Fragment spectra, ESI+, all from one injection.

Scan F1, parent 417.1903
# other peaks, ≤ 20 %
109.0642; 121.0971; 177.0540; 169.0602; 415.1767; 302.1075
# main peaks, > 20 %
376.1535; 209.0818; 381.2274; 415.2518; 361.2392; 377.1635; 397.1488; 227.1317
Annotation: Fragments with one fitting formula: 169.0602 C7H9N2O3+, 121.0971 C4H13N2O2+. No formula scored well. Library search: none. RT 4.4 min.

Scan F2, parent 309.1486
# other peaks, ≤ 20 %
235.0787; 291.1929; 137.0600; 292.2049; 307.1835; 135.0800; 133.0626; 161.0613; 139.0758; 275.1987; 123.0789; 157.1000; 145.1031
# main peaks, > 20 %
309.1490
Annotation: Tentative composition C20H21O3+. RT 4.6 min.

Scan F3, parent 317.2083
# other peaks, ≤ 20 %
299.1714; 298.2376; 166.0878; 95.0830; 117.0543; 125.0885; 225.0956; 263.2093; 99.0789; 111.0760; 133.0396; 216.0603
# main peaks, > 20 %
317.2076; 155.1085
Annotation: Tentative composition C18H30NaO3+. Another ion of the same compound would help confirm this. RT 4.4 min.

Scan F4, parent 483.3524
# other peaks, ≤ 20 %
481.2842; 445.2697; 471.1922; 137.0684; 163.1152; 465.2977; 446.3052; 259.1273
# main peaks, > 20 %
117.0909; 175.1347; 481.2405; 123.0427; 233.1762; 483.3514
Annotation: [M+H]+ of C24H50O9; best candidate, uncertain: PPG (8), CC(O)COC(C)COC(C)COC(C)COC(C)COC(C)COC(C)COC(C)CO. RT 4.2 min.

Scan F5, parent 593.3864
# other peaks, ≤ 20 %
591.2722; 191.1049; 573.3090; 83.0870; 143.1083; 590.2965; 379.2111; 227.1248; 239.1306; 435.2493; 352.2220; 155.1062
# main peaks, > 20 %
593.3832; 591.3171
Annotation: Fragments with one fitting formula: 155.1062 C9H15O2+. No formula scored well. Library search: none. RT 4.3 min.

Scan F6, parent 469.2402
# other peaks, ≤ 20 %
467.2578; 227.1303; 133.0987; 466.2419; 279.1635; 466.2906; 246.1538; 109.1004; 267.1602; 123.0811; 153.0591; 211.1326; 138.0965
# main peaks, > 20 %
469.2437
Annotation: Fragments with one fitting formula: 109.1004 C8H13+. No formula scored well. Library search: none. RT 4.4 min.

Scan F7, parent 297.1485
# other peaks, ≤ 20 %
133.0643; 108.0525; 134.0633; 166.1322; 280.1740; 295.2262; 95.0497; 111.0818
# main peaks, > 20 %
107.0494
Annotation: C19H21O3+; most likely C19H20O3 as [M+H]+. No structure assigned. A better scan would help confirm this. Confidence 0.75. RT 4.2 min.
Ranked candidates for C19H20O3 [M+H]+: Platyphyllenone, O=C(C=CCCc1ccc(O)cc1)CCc1ccc(O)cc1, p=0.17 | something else, p=0.83
Annotated peaks: 133.0643: C9H9O+ | 107.0494: C7H7O+

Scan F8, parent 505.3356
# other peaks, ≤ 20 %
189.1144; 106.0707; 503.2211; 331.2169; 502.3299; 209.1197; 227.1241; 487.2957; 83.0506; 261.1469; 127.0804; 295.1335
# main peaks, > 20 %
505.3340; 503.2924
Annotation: Tentative composition C24H50NaO9+. Another ion of the same compound would help confirm this. RT 4.2 min.

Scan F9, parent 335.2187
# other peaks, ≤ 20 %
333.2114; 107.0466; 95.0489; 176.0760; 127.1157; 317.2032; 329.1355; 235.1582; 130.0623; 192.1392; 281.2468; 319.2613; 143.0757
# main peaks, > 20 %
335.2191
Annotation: Tentative composition C18H32NaO4+. A better scan would help confirm this. RT 4.5 min.

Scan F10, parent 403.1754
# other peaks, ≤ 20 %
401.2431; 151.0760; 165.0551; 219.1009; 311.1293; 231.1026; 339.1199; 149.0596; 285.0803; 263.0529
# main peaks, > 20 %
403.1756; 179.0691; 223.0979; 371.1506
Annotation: C22H27O7+; most likely C22H26O7 as [M+H]+. No structure assigned. RT 4.5 min.

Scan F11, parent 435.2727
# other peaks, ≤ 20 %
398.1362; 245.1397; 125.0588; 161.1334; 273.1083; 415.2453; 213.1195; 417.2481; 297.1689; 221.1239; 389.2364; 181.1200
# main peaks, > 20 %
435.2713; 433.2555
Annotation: Tentative composition C23H40NaO6+. A better scan would help confirm this. RT 4.3 min.

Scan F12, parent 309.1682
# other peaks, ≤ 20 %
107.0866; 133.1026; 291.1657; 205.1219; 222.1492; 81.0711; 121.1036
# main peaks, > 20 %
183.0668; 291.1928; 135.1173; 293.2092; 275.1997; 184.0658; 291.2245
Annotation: Tentative composition C17H25O5+. This spectrum alone may not be enough to confirm it. Much of the strong signal is not assigned to this ion. RT 4.5 min.

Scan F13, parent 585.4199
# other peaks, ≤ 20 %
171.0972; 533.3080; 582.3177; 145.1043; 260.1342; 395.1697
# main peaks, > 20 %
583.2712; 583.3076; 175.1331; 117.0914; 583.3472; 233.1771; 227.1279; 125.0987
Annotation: Tentative composition C29H61O11+. A better scan would help confirm this. Much of the strong signal is not assigned to this ion. RT 4.6 min.

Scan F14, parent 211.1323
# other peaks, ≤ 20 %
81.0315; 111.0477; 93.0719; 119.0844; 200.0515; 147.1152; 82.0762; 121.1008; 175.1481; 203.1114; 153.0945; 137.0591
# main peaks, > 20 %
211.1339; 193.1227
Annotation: Ion formula C12H19O3+; adduct and structure open. RT 4.3 min.

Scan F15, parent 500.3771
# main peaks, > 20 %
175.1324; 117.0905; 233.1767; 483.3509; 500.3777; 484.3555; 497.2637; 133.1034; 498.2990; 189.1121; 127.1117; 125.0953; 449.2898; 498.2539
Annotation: Tentative composition C24H54NO9+. A better scan would help confirm this. Confidence 0.73. RT 4.3 min.
Annotated peaks: 500.3777: C24H54NO9+ precursor | 483.3509: C24H51O9+ | 233.1767: C15H23NO+• | 189.1121: C9H17O4+ | 175.1324: C9H19O3+ | 127.1117: C8H15O+ | 125.0953: C8H13O+ | 117.0905: C6H13O2+

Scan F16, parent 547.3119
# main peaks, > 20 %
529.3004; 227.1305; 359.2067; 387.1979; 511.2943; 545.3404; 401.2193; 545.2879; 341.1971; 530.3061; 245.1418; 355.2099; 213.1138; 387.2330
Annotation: Neutral losses: H2O to 529.3004. No formula scored well. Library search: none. RT 4.6 min.

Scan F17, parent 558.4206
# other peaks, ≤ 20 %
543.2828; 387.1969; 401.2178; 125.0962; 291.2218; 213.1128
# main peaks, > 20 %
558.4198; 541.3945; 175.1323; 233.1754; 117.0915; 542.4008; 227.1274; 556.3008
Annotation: Tentative composition C27H60NO10+. A better scan would help confirm this. Confidence 0.80. RT 4.5 min.
Ranked candidates for C27H56O10 [M+NH4]+: PPG (9), CC(O)COC(C)COC(C)COC(C)COC(C)COC(C)COC(C)COC(C)COC(C)CO, p=0.12 | something else, p=0.88
Annotated peaks: 558.4198: C27H60NO10+ precursor | 541.3945: C27H57O10+ | 233.1754: C12H25O4+ | 227.1274: C12H19O4+ | 175.1323: C9H19O3+ | 125.0962: C8H13O+ | 117.0915: C6H13O2+

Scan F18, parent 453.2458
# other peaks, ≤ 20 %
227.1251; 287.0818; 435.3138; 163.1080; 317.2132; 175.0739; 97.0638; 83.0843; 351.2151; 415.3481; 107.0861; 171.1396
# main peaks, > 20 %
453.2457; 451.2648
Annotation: No formula scored well. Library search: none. RT 4.6 min.

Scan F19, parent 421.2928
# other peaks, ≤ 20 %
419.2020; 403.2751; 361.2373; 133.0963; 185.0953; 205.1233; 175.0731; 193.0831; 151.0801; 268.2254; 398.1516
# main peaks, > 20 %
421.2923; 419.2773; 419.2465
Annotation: Tentative composition C25H41O5+. A better scan would help confirm this. RT 4.4 min.

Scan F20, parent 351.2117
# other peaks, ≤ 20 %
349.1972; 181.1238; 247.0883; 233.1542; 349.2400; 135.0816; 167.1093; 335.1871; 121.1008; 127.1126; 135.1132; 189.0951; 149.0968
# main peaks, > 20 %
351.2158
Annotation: Fragments with one fitting formula: 121.1008 C9H13+. No formula scored well. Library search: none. RT 4.3 min.

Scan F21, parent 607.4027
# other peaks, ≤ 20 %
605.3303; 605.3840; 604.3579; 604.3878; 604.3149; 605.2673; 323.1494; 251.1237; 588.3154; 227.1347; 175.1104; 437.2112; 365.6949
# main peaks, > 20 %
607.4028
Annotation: Tentative composition C29H60NaO11+. Another ion of the same compound would help confirm this. RT 4.6 min.

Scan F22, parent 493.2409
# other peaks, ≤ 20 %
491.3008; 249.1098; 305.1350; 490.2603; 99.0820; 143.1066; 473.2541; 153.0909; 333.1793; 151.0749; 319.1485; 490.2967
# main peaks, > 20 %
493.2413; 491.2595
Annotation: Tentative composition C24H38NaO9+. Another ion of the same compound would help confirm this. RT 4.5 min.

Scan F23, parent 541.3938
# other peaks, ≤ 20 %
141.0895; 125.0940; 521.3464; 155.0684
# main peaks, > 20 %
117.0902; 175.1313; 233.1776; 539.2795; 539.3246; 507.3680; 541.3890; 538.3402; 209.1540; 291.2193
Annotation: Ion formula C27H57O10+; adduct and structure open. A better scan would help confirm this. RT 4.5 min.

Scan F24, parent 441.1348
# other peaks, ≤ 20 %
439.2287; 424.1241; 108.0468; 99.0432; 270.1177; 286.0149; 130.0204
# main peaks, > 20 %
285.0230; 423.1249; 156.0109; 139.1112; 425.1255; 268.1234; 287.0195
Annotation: Tentative composition C19H26ClN4O4S+. RT 4.2 min.

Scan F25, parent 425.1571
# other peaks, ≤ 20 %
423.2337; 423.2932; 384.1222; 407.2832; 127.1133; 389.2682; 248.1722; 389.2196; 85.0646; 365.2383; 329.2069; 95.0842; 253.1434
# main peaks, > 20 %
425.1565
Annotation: Tentative composition C22H26NaO7+. RT 4.5 min.

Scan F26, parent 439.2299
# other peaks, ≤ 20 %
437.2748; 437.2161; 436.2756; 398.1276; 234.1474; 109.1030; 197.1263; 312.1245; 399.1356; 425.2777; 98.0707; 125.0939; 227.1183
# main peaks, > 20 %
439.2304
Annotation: Fragments with one fitting formula: 98.0707 C4H8N3+. No formula scored well. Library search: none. RT 4.4 min.

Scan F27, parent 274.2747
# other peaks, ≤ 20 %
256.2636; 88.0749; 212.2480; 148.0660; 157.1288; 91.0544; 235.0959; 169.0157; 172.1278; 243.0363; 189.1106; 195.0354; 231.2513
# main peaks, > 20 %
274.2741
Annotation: Tentative composition C16H36NO2+. RT 4.6 min.

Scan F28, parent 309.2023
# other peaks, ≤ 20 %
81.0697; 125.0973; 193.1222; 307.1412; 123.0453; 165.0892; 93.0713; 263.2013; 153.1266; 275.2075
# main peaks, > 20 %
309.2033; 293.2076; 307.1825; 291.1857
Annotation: Fragments with one fitting formula: 81.0697 C6H9+. No formula scored well. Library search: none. RT 4.4 min.

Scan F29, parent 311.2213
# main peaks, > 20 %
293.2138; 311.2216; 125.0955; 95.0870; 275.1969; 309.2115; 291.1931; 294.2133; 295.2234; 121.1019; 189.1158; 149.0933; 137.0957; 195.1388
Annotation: Ion formula C18H31O4+; adduct and structure open. RT 4.3 min.
